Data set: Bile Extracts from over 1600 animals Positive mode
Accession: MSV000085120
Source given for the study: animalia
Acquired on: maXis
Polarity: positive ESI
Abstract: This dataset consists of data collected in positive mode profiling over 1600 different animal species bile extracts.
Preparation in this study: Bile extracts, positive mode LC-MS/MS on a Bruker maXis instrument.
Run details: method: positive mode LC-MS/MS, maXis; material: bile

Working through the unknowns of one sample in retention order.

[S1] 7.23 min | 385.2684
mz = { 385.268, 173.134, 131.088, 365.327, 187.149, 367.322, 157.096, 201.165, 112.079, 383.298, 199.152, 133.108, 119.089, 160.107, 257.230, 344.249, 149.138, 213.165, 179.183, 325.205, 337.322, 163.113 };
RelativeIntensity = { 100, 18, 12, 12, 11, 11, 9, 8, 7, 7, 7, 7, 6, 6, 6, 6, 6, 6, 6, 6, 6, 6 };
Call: Fragments with one fitting formula: 163.113 C11H15O+.

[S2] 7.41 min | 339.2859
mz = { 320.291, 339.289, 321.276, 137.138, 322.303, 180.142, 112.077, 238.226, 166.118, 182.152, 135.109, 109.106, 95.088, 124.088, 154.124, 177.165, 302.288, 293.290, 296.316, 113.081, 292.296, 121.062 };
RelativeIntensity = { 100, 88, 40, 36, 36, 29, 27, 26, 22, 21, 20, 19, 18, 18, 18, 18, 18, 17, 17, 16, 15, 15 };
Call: Ion formula probably C21H39O3+. This scan alone may not settle the call.

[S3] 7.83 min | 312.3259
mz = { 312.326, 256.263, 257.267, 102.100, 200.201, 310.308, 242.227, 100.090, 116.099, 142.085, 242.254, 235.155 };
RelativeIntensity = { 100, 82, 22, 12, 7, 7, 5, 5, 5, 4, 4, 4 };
assignment = ["precursor", "C16H34NO+ (loss of C4H8)", "", "", "C12H26NO+", "", "", "", "", "", "", ""]
Call: Ion formula probably C20H42NO+. This scan alone may not settle the call. Estimated probability 0.87.

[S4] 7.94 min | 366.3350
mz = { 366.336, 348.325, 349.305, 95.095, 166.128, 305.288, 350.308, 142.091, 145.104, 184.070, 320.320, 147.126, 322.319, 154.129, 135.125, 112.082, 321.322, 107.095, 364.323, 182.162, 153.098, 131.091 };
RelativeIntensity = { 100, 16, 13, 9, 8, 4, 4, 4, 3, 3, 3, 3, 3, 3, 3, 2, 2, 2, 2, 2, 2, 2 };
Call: Ion formula probably C23H44NO2+.

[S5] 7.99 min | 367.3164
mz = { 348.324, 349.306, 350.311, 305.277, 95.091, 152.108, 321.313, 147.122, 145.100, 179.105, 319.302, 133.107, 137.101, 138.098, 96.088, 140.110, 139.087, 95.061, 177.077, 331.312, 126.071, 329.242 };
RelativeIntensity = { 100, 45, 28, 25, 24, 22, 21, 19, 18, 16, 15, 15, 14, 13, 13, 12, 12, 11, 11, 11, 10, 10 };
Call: Precursor loses H2O to 349.306, CH2O2 to 321.313. Fragments with one fitting formula: 152.108 C9H14NO+, 95.061 C5H7N2+.

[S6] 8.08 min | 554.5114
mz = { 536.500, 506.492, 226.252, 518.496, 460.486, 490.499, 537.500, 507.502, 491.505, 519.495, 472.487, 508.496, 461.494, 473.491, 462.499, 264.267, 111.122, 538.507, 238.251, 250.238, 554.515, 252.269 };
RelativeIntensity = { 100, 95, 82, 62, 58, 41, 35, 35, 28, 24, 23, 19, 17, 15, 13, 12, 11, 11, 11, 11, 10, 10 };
assignment = ["", "C33H64NO2+ (loss of CH4O2)", "C15H32N+", "C34H64NO2+ (loss of 2 H2O)", "C32H62N+ (loss of C2H6O4)", "C33H64NO+ (loss of CH2O2 + H2O)", "", "", "", "", "C33H62N+ (loss of CH6O4)", "", "", "", "", "C18H34N+", "", "", "", "", "precursor", "C17H34N+"]
Call: Ion C34H68NO4+, likely [M+H]+ of C34H67NO4; structure open. Estimated probability 0.97.

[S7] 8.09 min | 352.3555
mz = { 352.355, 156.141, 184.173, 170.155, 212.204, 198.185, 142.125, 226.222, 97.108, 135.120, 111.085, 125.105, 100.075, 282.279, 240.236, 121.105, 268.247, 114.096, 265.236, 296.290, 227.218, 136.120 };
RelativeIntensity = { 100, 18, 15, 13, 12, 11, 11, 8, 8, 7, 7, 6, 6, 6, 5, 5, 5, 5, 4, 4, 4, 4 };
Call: Ion formula probably C23H46NO+.

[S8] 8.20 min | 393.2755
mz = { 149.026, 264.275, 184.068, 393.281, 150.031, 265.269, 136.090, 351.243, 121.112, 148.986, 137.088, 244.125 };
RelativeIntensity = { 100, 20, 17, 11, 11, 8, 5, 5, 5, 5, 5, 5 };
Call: The ion is C25H38NaO2+. Another ion of the same compound would help confirm this. Some main peaks are unassigned, so the spectrum may be mixed.

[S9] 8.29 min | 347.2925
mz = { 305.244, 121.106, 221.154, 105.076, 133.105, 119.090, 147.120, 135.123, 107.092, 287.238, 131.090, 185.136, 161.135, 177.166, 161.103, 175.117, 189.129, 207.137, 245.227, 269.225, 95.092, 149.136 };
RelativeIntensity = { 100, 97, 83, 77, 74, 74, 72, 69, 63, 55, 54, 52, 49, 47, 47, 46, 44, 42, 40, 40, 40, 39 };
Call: Ion formula probably C23H39O2+. This scan alone may not settle the call. Some main peaks are unassigned, so the spectrum may be mixed.

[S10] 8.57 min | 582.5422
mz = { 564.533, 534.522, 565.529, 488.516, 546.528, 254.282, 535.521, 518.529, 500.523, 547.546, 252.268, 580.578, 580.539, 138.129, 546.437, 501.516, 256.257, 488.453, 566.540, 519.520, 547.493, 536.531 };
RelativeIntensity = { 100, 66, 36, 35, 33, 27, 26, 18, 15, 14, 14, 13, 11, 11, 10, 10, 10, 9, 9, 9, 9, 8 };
assignment = ["C36H70NO3+ (loss of H2O)", "C35H68NO2+ (loss of CH4O2)", "", "C34H66N+ (loss of C2H6O4)", "C36H68NO2+ (loss of 2 H2O)", "", "", "C35H68NO+ (loss of CH2O2 + H2O)", "C35H66N+ (loss of CH6O4)", "", "C17H34N+", "", "", "", "", "", "", "", "", "", "", ""]
Call: Ion formula probably C36H72NO4+. Estimated probability 0.80.

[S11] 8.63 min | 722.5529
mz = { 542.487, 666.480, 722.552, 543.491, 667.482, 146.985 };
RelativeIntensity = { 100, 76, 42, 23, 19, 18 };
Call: Ion C40H77NNaO8+, likely [M+Na]+ of C40H77NO8; structure open.

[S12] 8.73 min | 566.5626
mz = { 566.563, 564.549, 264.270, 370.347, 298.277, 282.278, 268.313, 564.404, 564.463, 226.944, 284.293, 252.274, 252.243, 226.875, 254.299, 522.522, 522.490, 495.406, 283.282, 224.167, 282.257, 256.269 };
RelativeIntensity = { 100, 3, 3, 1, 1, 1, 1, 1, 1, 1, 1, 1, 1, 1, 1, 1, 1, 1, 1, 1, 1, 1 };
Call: Tentative formulas, best first: C40H72N+ (score 0.18, explains 29%).

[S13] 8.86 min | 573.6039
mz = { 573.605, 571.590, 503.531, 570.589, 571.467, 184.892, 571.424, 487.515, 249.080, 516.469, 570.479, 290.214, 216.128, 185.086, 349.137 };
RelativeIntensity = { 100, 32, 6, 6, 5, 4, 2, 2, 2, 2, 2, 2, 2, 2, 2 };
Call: Tentative formulas, best first: C39H77N2+ (score 0.11, explains 38%).

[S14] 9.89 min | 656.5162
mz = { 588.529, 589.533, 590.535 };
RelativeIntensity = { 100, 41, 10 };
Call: Likely inorganic or metal-containing ion. Estimated probability 0.80.

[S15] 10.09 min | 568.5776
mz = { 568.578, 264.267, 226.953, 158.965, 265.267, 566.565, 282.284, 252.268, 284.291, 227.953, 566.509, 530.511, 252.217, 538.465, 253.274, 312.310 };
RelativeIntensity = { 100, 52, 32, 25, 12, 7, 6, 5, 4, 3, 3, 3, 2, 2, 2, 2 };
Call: Likely inorganic or metal-containing ion. This scan alone may not settle the call. Estimated probability 0.58.

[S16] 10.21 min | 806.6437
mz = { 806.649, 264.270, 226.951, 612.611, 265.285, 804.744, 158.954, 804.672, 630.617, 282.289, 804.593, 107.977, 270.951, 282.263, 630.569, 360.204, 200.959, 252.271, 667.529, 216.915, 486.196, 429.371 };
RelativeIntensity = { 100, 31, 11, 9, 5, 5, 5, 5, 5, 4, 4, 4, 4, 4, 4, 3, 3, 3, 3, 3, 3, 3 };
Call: Ion formula probably C48H88NO8+. This scan alone may not settle the call.

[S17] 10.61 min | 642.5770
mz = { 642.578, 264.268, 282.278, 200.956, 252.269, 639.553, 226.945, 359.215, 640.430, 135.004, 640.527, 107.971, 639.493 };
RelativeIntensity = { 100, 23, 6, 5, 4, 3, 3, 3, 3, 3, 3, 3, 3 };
assignment = ["precursor", "C18H34N+", "C18H36NO+", "", "C17H34N+", "", "", "", "", "", "", "", ""]
Call: Tentatively the lipid Cer 42:5;O2 (C42H75NO3, [M+H]+). This scan alone may not settle the call. Estimated probability 0.65.

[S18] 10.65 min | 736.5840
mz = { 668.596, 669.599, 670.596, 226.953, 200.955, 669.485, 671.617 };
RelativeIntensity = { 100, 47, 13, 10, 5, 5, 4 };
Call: Ion formula probably C45H79NNaO5+. Another ion of the same compound would help confirm this. Estimated probability 0.54.

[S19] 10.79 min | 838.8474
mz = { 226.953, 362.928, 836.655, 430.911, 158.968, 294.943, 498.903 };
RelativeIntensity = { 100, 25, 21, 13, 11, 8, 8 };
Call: Probably not a sample metabolite as such: salt cluster ion, C12H8O20F6Na11+. Estimated probability 0.89.

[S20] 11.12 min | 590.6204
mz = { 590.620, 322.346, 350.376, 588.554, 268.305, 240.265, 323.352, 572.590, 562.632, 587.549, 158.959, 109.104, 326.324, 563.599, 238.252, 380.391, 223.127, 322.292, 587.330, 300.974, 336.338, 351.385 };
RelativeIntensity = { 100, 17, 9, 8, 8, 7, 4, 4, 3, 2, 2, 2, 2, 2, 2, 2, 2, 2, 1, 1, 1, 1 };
assignment = ["precursor", "C22H44N+", "C24H48N+", "", "", "", "", "", "C39H80N+ (loss of CO)", "", "", "", "", "", "C16H32N+", "C25H50NO+", "", "", "", "", "", ""]
Call: Ion formula probably C40H80NO+. Estimated probability 0.62.
Chance of each structure for C40H79NO [M+H]+: N-[(Z)-octadec-9-enyl]docosanamide, CCCCCCCCC=CCCCCCCCCNC(=O)CCCCCCCCCCCCCCCCCCCCC: 16% | N-[(Z)-hexadec-9-enyl]tetracosanamide, CCCCCCC=CCCCCCCCCNC(=O)CCCCCCCCCCCCCCCCCCCCCCC: 12% | N-[(E)-docos-13-enyl]octadecanamide, CCCCCCCCC=CCCCCCCCCCCCCNC(=O)CCCCCCCCCCCCCCCCC: 8% | N-octadecyldocos-13-enamide, CCCCCCCCC=CCCCCCCCCCCCC(=O)NCCCCCCCCCCCCCCCCCC: 7% | something else: 57%

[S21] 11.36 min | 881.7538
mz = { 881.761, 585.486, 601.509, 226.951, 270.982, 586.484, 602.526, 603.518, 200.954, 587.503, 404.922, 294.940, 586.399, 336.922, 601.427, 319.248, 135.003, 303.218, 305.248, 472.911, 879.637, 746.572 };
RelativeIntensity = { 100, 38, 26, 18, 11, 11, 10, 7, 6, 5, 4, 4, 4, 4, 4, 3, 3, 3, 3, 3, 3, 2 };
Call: Ion formula probably C57H101O6+.

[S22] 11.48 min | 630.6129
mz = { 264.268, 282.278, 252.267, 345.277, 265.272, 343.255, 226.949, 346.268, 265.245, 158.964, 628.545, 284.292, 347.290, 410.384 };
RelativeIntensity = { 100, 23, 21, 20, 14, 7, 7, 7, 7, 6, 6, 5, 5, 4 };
assignment = ["C18H34N+", "C18H36NO+", "C17H34N+", "C23H37O2+", "", "", "", "", "", "", "", "", "", ""]
Call: Tentatively the lipid Cer 42:2;O2 (C42H81NO3, [M+H-H2O]+). Estimated probability 0.64.

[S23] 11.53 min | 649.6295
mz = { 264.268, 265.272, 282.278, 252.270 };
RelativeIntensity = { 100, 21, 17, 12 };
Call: Tentatively the lipid Cer 42:2;O2 (C42H81NO3, [M+H]+). What was isolated is the M+1 isotope of that ion. Estimated probability 0.56.

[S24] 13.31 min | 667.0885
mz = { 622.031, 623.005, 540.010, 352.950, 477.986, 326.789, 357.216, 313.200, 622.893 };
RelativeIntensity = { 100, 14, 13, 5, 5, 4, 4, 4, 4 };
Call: Precursor loses C2H7N to 622.031.
